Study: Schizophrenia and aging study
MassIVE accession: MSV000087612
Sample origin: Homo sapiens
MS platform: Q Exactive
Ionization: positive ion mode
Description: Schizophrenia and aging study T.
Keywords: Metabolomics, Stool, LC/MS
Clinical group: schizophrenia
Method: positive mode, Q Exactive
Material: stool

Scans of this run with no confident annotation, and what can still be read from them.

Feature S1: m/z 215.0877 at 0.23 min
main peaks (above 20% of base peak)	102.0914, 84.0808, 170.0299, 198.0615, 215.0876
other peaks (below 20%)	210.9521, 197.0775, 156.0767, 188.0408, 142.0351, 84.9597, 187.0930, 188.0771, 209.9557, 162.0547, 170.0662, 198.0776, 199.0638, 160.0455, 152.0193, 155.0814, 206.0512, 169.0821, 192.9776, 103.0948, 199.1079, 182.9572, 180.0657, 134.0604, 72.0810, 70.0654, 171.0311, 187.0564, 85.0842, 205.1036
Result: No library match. Formula: undetermined. Precursor loses NH3 to 198.0615, H2O to 197.0775, C2H7N to 170.0299.

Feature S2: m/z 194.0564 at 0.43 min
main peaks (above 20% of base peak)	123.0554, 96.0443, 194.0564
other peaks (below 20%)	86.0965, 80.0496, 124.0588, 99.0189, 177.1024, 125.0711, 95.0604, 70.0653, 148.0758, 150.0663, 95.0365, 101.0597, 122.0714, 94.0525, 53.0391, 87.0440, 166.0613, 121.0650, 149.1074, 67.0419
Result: Tentative composition C8H8N3O3+. This ion alone may not settle the call.
Annotated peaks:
- 80.0496 = C5H6N+
- 95.0604 = C5H7N2+
- 96.0443 = C5H6NO+
- 99.0189 = C3H3N2O2+
- 122.0714 = C6H8N3+
- 123.0554 = C6H7N2O+
- 150.0663 = C7H8N3O+
- 194.0564 = C8H8N3O3+ (precursor)

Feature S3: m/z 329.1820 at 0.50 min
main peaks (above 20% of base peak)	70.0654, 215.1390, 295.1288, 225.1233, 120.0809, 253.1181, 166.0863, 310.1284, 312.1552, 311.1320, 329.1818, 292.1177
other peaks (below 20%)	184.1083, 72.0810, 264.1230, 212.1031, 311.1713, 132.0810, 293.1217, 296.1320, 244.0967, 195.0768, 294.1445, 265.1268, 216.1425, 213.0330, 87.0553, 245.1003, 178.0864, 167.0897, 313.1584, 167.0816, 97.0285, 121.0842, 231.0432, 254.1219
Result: Tentatively Asn-Pro-Val, CC(C)C(NC(=O)C1CCCN1C(=O)C(N)CC(N)=O)C(=O)O or a related isomer (C14H24N4O5, [M+H]+).
Ranked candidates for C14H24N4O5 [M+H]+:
- Asn-Pro-Val, CC(C)C(NC(=O)C1CCCN1C(=O)C(N)CC(N)=O)C(=O)O: 63%
- not listed: 37%
Annotated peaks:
- 70.0654 = C4H8N+
- 72.0810 = C4H10N+
- 87.0553 = C3H7N2O+
- 97.0285 = C5H5O2+
- 120.0809 = C8H10N+
- 132.0810 = C9H10N+
- 166.0863 = C9H12NO2+
- 167.0816 = C8H11N2O2+
- 178.0864 = C10H12NO2+
- 184.1083 = C8H14N3O2+
- 195.0768 = C9H11N2O3+
- 212.1031 = C9H14N3O3+
- 215.1390 = C10H19N2O3+
- 225.1233 = C11H17N2O3+
- 253.1181 = C12H17N2O4+
- 294.1445 = C14H20N3O4+
- 311.1713 = C14H23N4O4+
- 312.1552 = C14H22N3O5+
- 329.1818 = C14H25N4O5+ (precursor)

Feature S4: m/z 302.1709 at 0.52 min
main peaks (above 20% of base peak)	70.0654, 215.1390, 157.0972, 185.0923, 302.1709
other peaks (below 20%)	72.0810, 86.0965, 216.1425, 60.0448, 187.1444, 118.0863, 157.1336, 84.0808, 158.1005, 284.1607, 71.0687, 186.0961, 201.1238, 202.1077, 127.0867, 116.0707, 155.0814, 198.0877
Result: Likely Ser-Pro-Val, CC(C)C(NC(=O)C1CCCN1C(=O)C(N)CO)C(=O)O or a close isomer (C13H23N3O5, [M+H]+). Class: Carboxylic acids and derivatives.
Ranked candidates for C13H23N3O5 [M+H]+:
- Ser-Pro-Val, CC(C)C(NC(=O)C1CCCN1C(=O)C(N)CO)C(=O)O: 71%
- not listed: 29%
Annotated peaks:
- 60.0448 = C2H6NO+
- 70.0654 = C4H8N+
- 72.0810 = C4H10N+
- 84.0808 = C5H10N+
- 86.0965 = C5H12N+
- 118.0863 = C5H12NO2+
- 157.0972 = C7H13N2O2+
- 157.1336 = C8H17N2O+
- 185.0923 = C8H13N2O3+
- 187.1444 = C9H19N2O2+
- 201.1238 = C9H17N2O3+
- 215.1390 = C10H19N2O3+
- 284.1607 = C13H22N3O4+
- 302.1709 = C13H24N3O5+ (precursor)

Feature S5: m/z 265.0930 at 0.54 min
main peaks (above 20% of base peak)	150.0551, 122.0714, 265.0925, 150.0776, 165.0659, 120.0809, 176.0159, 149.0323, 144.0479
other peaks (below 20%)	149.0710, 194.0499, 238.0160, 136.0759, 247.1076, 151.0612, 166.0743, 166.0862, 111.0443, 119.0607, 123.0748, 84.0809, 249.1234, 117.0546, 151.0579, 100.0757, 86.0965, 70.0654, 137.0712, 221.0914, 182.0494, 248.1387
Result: Tentative composition C11H13N4O4+.
Annotated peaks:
- 70.0654 = C4H8N+
- 84.0809 = C5H10N+
- 100.0757 = C5H10NO+
- 111.0443 = C6H7O2+
- 117.0546 = C5H9O3+
- 119.0607 = C7H7N2+
- 120.0809 = C8H10N+
- 122.0714 = C6H8N3+
- 136.0759 = C8H10NO+
- 149.0710 = C8H9N2O+
- 150.0551 = C8H8NO2+
- 165.0659 = C8H9N2O2+
- 166.0862 = C9H12NO2+
- 265.0925 = C11H13N4O4+ (precursor)

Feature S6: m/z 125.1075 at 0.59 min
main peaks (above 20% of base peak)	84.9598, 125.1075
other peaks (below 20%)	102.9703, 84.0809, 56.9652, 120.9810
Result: Tentative composition C7H13N2+. This ion alone may not settle the call.

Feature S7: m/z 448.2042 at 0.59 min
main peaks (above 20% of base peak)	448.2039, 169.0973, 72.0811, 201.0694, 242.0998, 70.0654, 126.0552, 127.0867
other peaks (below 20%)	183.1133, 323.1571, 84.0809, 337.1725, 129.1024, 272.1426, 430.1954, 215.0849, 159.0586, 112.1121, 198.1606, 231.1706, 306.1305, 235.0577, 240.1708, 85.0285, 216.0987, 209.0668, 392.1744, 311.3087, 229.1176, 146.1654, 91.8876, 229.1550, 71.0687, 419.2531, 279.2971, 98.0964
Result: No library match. Formula candidates: C26H30N3O2S+ (97% of fragment height). Fragments with one fitting formula: 169.0973 C8H13N2O2+, 146.1654 C7H20N3+, 129.1024 C6H13N2O+, 127.0867 C6H11N2O+, 126.0552 C6H8NO2+, 112.1121 C7H14N+, 98.0964 C6H12N+, 85.0285 C4H5O2+, 84.0809 C5H10N+, 72.0811 C4H10N+, 70.0654 C4H8N+.

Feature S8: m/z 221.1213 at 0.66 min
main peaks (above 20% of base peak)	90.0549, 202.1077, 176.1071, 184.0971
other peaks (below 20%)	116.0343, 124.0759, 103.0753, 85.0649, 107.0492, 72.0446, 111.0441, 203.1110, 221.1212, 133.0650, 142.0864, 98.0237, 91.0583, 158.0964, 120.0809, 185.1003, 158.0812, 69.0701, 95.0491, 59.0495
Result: Likely pantothenic acid, CC(C)(CO)C(O)C(=O)NCCC(=O)O (C9H17NO5, [M+H]+). The selected precursor is its M+1 isotope peak.

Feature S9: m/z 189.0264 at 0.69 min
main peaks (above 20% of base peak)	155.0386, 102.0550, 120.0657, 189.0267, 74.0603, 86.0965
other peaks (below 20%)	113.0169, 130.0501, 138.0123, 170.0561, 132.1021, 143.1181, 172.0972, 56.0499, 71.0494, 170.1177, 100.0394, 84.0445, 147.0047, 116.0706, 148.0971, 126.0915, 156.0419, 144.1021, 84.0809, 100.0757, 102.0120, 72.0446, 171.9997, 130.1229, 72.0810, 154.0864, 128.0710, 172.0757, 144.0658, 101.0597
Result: Likely formula C5H8N4S2 ([M+H]+, ion C5H9N4S2+).

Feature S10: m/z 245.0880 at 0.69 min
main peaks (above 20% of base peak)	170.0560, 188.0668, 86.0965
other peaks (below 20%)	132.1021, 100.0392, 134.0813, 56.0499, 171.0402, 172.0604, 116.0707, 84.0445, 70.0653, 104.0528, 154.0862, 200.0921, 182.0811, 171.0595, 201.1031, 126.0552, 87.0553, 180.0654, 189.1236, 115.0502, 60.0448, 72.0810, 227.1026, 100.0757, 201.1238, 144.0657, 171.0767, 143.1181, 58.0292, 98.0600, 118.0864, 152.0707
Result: Likely formula C8H12N4O5 ([M+H]+, ion C8H13N4O5+).
Annotated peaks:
- 56.0499 = C3H6N+
- 60.0448 = C2H6NO+
- 70.0653 = C4H8N+
- 72.0810 = C4H10N+
- 84.0445 = C4H6NO+
- 86.0965 = C5H12N+
- 87.0553 = C3H7N2O+
- 100.0392 = C4H6NO2+
- 100.0757 = C5H10NO+
- 115.0502 = C4H7N2O2+
- 116.0707 = C5H10NO2+
- 126.0552 = C6H8NO2+
- 134.0813 = C5H12NO3+
- 144.0657 = C6H10NO3+
- 170.0560 = C6H8N3O3+
- 171.0402 = C6H7N2O4+
- 172.0604 = C7H10NO4+
- 188.0668 = C6H10N3O4+

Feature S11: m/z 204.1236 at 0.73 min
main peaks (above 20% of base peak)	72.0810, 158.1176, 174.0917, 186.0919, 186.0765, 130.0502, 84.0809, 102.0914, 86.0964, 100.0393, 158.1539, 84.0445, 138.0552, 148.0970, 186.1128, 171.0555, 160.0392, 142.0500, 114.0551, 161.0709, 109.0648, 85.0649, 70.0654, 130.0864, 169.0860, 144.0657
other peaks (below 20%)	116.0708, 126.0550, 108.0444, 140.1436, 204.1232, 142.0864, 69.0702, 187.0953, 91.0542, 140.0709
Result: Tentative composition C9H18NO4+. This scan alone may not settle the call.
Annotated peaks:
- 69.0702 = C5H9+
- 70.0654 = C4H8N+
- 72.0810 = C4H10N+
- 84.0445 = C4H6NO+
- 84.0809 = C5H10N+
- 85.0649 = C5H9O+
- 86.0964 = C5H12N+
- 91.0542 = C7H7+
- 100.0393 = C4H6NO2+
- 102.0914 = C5H12NO+
- 108.0444 = C6H6NO+
- 109.0648 = C7H9O+
- 114.0551 = C5H8NO2+
- 116.0708 = C5H10NO2+
- 126.0550 = C6H8NO2+
- 130.0502 = C5H8NO3+
- 130.0864 = C6H12NO2+
- 138.0552 = C7H8NO2+
- 140.0709 = C7H10NO2+
- 142.0500 = C6H8NO3+
- 142.0864 = C7H12NO2+
- 144.0657 = C6H10NO3+
- 148.0970 = C6H14NO3+
- 158.1176 = C8H16NO2+
- 169.0860 = C9H13O3+
- 186.1128 = C9H16NO3+
- 204.1232 = C9H18NO4+ (precursor)

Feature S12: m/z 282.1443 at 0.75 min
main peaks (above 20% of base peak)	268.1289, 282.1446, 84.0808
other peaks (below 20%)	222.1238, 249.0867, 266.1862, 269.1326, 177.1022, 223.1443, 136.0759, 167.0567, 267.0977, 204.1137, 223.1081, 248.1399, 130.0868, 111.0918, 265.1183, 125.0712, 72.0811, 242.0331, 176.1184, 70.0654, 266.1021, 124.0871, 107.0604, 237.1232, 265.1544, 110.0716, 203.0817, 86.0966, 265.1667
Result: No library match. Formula candidates: C13H20N3O4+ (71% of fragment height). The first would be C13H19N3O4 as [M+H]+. If C13H20N3O4+: fragments: 268.1289 C12H18N3O4+, 265.1183 C13H17N2O4+, 223.1443 C12H19N2O2+, 223.1081 C11H15N2O3+, 222.1238 C11H16N3O2+, 204.1137 C11H14N3O+, 177.1022 C10H13N2O+, 136.0759 C8H10NO+, 130.0868 C6H12NO2+, 111.0918 C6H11N2+, 84.0808 C5H10N+. Precursor loses C2H4O2 to 222.1238.

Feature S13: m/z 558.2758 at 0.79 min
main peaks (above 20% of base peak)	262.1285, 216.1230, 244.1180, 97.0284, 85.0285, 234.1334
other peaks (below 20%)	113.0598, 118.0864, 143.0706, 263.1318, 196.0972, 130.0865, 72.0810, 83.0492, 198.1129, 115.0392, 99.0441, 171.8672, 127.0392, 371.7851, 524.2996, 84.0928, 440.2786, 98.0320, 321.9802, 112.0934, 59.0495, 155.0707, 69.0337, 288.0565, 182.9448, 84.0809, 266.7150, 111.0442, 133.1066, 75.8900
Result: Likely formula C23H43NO14 ([M+H]+, ion C23H44NO14+).
Annotated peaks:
- 59.0495 = C3H7O+
- 69.0337 = C4H5O+
- 72.0810 = C4H10N+
- 83.0492 = C5H7O+
- 84.0809 = C5H10N+
- 85.0285 = C4H5O2+
- 97.0284 = C5H5O2+
- 99.0441 = C5H7O2+
- 111.0442 = C6H7O2+
- 113.0598 = C6H9O2+
- 115.0392 = C5H7O3+
- 118.0864 = C5H12NO2+
- 127.0392 = C6H7O3+
- 130.0865 = C6H12NO2+
- 143.0706 = C7H11O3+
- 155.0707 = C8H11O3+
- 196.0972 = C10H14NO3+
- 198.1129 = C10H16NO3+
- 216.1230 = C10H18NO4+
- 234.1334 = C10H20NO5+
- 244.1180 = C11H18NO5+
- 262.1285 = C11H20NO6+
- 288.0565 = C7H14NO11+

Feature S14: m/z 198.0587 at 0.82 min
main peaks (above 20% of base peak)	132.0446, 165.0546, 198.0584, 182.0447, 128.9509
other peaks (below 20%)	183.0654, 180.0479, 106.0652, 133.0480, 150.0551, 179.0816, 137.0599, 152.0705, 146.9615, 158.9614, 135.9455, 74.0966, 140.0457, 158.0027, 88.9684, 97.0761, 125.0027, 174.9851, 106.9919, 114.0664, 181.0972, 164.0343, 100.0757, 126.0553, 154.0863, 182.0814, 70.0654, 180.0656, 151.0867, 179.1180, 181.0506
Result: Probably not a sample metabolite as such: calcium adduct ion, CaC11H12N+.

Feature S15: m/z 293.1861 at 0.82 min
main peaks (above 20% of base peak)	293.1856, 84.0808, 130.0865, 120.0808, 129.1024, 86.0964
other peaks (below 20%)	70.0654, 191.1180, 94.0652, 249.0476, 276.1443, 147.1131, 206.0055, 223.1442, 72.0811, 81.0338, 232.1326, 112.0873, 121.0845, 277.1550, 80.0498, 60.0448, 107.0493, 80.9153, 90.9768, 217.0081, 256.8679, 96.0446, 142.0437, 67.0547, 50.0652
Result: Likely formula C16H24N2O3 ([M+H]+, ion C16H25N2O3+).
Annotated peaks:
- 60.0448 = C2H6NO+
- 67.0547 = C5H7+
- 70.0654 = C4H8N+
- 72.0811 = C4H10N+
- 80.0498 = C5H6N+
- 81.0338 = C5H5O+
- 84.0808 = C5H10N+
- 86.0964 = C5H12N+
- 94.0652 = C6H8N+
- 96.0446 = C5H6NO+
- 107.0493 = C7H7O+
- 120.0808 = C8H10N+
- 129.1024 = C6H13N2O+
- 130.0865 = C6H12NO2+
- 147.1131 = C6H15N2O2+
- 191.1180 = C11H15N2O+
- 223.1442 = C12H19N2O2+
- 232.1326 = C14H18NO2+
- 277.1550 = C15H21N2O3+
- 293.1856 = C16H25N2O3+ (precursor)

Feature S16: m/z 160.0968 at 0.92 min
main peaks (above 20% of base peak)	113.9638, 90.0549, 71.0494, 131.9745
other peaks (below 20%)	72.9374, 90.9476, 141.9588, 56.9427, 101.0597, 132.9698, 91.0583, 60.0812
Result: Likely formula C7H13NO3 ([M+H]+, ion C7H14NO3+). Much of the strong signal is not assigned to this ion.
